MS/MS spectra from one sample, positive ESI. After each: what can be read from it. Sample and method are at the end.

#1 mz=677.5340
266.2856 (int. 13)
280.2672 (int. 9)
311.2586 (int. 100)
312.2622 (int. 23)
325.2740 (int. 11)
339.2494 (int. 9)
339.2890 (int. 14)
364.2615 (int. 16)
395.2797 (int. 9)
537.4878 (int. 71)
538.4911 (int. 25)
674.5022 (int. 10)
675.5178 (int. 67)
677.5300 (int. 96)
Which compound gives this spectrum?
Not annotated. tR 10.0 min.

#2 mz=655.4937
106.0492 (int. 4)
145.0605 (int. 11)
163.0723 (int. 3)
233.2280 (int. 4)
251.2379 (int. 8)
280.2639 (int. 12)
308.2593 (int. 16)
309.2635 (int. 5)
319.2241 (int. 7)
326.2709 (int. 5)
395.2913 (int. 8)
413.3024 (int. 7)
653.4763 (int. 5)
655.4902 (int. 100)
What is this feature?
Small ions: 145.0605 C5H9N2O3+, 106.0492 C3H8NO3+. tR 10.1 min.

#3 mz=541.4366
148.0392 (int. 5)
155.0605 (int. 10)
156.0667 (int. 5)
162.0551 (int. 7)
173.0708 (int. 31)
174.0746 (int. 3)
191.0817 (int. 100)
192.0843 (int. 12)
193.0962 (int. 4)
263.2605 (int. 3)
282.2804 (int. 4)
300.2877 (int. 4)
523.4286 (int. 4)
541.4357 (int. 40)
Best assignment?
Formula candidates: C34H57N2O3+, score 0.88. If right, neutral C34H56N2O3, [M+H]+. Assuming C34H57N2O3+: assigned ions: 300.2877 C18H38NO2+, 282.2804 C18H36NO+, 191.0817 C10H11N2O2+, 173.0708 C10H9N2O+, 162.0551 C9H8NO2+, 155.0605 C10H7N2+, 148.0392 C8H6NO2+. tR 10.2 min.

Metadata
Organism: Homo sapiens
Instrument: maXis
Study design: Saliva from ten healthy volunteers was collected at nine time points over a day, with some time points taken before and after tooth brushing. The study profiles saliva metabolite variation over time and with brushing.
Run details: material: saliva; treatment: before tooth brushing; time: time point 8; extract: methanol
Study: SEED - Saliva Metabolomics
